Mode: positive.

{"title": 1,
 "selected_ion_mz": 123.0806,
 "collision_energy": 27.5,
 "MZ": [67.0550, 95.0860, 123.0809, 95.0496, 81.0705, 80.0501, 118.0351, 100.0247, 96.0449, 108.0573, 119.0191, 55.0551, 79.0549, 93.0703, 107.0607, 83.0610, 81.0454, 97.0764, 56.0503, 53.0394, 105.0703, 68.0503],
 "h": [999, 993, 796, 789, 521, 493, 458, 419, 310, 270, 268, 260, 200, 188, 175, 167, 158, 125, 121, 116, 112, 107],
 "ion": ["C5H7+ (loss of C3H4O)", "C7H11+ (loss of CO)", "C8H11O+ precursor", "C6H7O+ (loss of C2H4)", "C6H9+ (loss of C2H2O)", "", "", "", "", "C7H8O+•", "", "C4H7+ (loss of C4H4O)", "C6H7+ (loss of C2H4O)", "C7H9+ (loss of CH2O)", "", "", "", "", "", "C4H5+ (loss of C4H6O)", "C8H9+ (loss of H2O)", ""]}
Best ion formula, uncertain: C8H11O+. This spectrum alone may not be enough to confirm it. Estimated probability 0.60.

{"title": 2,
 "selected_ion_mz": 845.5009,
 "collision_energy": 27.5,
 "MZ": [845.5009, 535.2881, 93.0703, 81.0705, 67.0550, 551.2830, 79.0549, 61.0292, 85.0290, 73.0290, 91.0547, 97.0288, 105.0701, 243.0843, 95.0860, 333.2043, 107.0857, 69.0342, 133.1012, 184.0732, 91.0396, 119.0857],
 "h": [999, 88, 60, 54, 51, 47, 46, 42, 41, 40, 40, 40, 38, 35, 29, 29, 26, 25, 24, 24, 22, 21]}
Fragments with one fitting formula: 133.1012 C10H13+, 119.0857 C9H11+, 107.0857 C8H11+, 105.0701 C8H9+, 97.0288 C5H5O2+, 95.0860 C7H11+, 93.0703 C7H9+, 91.0547 C7H7+. Possible markers: 91.0547 (benzyl or tropylium).

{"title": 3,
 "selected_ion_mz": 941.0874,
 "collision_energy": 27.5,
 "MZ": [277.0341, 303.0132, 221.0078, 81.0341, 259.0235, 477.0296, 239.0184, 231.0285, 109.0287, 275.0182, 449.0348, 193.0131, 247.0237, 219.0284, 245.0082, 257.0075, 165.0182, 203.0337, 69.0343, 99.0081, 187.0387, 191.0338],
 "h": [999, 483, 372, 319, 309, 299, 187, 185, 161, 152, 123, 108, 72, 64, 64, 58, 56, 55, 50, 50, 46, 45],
 "ion": ["C13H9O7+", "", "", "C5H5O+", "C13H7O6+", "C20H13O14+", "C10H7O7+", "C12H7O5+", "C6H5O2+", "C13H7O7+", "C19H13O13+", "C9H5O5+", "C12H7O6+", "C11H7O5+", "", "", "C8H5O4+", "C11H7O4+", "C4H5O+", "C4H3O3+", "C11H7O3+", "C10H7O4+"]}
C40H29O27+; most likely C40H28O27 as [M+H]+. No structure assigned. Estimated probability 0.77.

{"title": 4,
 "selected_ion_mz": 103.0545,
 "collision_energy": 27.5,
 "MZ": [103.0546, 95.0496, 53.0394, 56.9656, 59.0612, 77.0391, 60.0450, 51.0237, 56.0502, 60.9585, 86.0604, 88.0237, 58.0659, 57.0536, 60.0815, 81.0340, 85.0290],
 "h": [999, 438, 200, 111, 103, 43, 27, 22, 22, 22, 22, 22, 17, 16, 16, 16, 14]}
Best ion formula, uncertain: C8H7+. This spectrum alone may not be enough to confirm it.

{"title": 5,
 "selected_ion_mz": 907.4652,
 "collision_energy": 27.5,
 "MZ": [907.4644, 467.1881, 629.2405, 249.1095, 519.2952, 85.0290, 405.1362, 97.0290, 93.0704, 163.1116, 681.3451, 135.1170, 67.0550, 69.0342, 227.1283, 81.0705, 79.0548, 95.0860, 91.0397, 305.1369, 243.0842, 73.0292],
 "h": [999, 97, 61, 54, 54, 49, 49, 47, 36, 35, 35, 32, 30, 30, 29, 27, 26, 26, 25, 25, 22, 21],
 "ion": ["C45H72NaO17+ precursor", "C21H32NaO10+", "C27H42NaO15+", "C12H18NaO4+", "C29H43O8+", "C4H5O2+", "C15H26NaO11+", "C5H5O2+", "C7H9+", "C11H15O+", "C33H54NaO13+", "C10H15+", "C5H7+", "C4H5O+", "C12H19O4+", "C6H9+", "C6H7+", "C7H11+", "C3H7O3+", "C15H22NaO5+", "C9H16NaO6+", "C3H5O2+"]}
C45H72NaO17+; most likely C45H72O17 as [M+Na]+. No structure assigned. Estimated probability 0.84.

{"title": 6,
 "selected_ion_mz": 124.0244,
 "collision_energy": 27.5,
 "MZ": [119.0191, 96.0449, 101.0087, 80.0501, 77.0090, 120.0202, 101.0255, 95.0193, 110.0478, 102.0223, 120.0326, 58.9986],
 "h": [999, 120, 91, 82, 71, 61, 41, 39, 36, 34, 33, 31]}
Probably not a sample metabolite as such: magnesium adduct ion, MgC4H6NO2+. Estimated probability 0.91.

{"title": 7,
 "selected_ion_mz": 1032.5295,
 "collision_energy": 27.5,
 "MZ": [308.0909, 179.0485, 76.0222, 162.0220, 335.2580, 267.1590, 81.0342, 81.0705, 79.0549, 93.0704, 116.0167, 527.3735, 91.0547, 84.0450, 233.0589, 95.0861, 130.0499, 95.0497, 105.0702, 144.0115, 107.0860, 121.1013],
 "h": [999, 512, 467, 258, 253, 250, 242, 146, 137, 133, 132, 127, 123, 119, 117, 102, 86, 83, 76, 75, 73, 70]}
Fragments with one fitting formula: 130.0499 C5H8NO3+, 121.1013 C9H13+, 107.0860 C8H11+, 105.0702 C8H9+, 95.0861 C7H11+, 93.0704 C7H9+, 91.0547 C7H7+, 84.0450 C4H6NO+.

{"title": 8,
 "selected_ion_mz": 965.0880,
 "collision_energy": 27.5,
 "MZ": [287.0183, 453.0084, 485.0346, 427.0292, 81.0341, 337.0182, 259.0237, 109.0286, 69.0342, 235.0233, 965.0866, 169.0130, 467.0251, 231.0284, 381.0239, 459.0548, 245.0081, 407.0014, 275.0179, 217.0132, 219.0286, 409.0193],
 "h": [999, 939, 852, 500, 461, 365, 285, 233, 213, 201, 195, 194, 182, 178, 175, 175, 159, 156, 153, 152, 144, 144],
 "ion": ["", "", "C22H13O13+", "C20H11O11+", "C5H5O+", "C14H9O10+", "C13H7O6+", "C6H5O2+", "C4H5O+", "C11H7O6+", "C42H29O27+ precursor", "C7H5O5+", "", "C12H7O5+", "", "C21H15O12+", "", "", "C13H7O7+", "", "C11H7O5+", ""]}
Best ion formula, uncertain: C42H29O27+. Estimated probability 0.55.
Ranked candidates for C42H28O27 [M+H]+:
  O=C(OC1OC2COC(=O)c3cc(O)c(O)c(O)c3-c3cc(c(O)c(O)c3O)C(=O)C34OC2C(O3)C1OC(=O)c1cc(O)c(O)c2c1C1C(=CC(=O)C(O)(O)C1(O)O2)C4=O)c1cc(O)c(O)c(O)c1 10%
  other 90%

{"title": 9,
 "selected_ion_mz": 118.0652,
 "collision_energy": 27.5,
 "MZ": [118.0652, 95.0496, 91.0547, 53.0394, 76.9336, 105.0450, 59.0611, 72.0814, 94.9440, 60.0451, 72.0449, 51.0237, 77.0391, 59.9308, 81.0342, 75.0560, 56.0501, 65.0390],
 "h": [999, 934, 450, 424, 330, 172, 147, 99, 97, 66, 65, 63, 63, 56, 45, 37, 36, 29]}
Best ion formula, uncertain: C8H8N+. This spectrum alone may not be enough to confirm it.

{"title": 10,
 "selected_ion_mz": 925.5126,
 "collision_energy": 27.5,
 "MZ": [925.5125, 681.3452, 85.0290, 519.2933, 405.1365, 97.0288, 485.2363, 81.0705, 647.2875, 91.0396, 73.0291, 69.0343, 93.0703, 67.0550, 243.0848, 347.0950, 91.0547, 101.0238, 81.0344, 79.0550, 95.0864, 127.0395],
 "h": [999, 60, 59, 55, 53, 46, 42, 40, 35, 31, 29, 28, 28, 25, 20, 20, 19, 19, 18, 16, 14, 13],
 "ion": ["C46H78NaO17+ precursor", "C33H54NaO13+", "C4H5O2+", "C27H44NaO8+", "C15H26NaO11+", "C5H5O2+", "C22H38NaO10+", "C6H9+", "C28H48NaO15+", "C3H7O3+", "C3H5O2+", "C4H5O+", "C7H9+", "C5H7+", "C9H16NaO6+", "C12H20NaO10+", "C7H7+", "C4H5O3+", "C5H5O+", "C6H7+", "C7H11+", "C6H7O3+"]}
Best ion formula, uncertain: C46H78NaO17+. Estimated probability 0.56.

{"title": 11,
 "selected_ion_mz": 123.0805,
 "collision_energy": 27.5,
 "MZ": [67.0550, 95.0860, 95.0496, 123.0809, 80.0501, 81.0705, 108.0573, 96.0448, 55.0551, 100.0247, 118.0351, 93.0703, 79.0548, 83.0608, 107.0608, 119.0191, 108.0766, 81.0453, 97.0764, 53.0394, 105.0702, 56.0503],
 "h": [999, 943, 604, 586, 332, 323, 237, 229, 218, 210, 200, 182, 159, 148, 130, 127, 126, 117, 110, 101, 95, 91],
 "ion": ["C5H7+ (loss of C3H4O)", "C7H11+ (loss of CO)", "C6H7O+ (loss of C2H4)", "C8H11O+ precursor", "", "C6H9+ (loss of C2H2O)", "C7H8O+•", "", "C4H7+ (loss of C4H4O)", "", "", "C7H9+ (loss of CH2O)", "C6H7+ (loss of C2H4O)", "", "", "", "", "", "", "C4H5+ (loss of C4H6O)", "C8H9+ (loss of H2O)", ""]}
C8H11O+; most likely C8H10O as [M+H]+. No structure assigned. Estimated probability 0.74.

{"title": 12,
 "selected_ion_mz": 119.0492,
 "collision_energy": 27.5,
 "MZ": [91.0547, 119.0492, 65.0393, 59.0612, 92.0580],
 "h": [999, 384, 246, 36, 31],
 "ion": ["C7H7+ (loss of CO)", "C8H7O+ precursor", "C5H5+ (loss of C3H2O)", "", ""]}
Composition C8H7O+; not identified further. Estimated probability 1.00.
Ranked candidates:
  Phenylacetic acid, O=C(O)Cc1ccccc1 as [M+H-H2O]+ 30%
  4-ethenylidenecyclohexa-2,5-dien-1-one, C=C=C1C=CC(=O)C=C1 as [M+H]+ 4%
  other 66%

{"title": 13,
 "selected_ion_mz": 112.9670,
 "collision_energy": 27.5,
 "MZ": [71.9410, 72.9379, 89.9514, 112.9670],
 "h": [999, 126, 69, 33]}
Reads as inorganic or metal-containing ion. Estimated probability 0.80.

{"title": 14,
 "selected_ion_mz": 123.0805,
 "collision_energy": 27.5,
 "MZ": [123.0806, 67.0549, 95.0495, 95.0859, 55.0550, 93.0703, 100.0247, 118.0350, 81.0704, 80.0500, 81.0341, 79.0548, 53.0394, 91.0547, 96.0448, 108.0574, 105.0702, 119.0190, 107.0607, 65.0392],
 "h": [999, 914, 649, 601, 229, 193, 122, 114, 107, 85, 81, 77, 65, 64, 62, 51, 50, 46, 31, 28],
 "ion": ["C8H11O+ precursor", "C5H7+ (loss of C3H4O)", "C6H7O+ (loss of C2H4)", "C7H11+ (loss of CO)", "C4H7+ (loss of C4H4O)", "C7H9+ (loss of CH2O)", "", "", "C6H9+ (loss of C2H2O)", "", "C5H5O+ (loss of C3H6)", "C6H7+ (loss of C2H4O)", "C4H5+ (loss of C4H6O)", "C7H7+ (loss of CH4O)", "", "", "C8H9+ (loss of H2O)", "", "", ""]}
C8H11O+; most likely C8H10O as [M+H]+. No structure assigned. Estimated probability 0.74.

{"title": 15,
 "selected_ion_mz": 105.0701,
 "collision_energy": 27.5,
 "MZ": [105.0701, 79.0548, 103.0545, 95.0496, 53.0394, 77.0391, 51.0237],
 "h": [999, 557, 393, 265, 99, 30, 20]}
Composition C8H9+; not identified further.
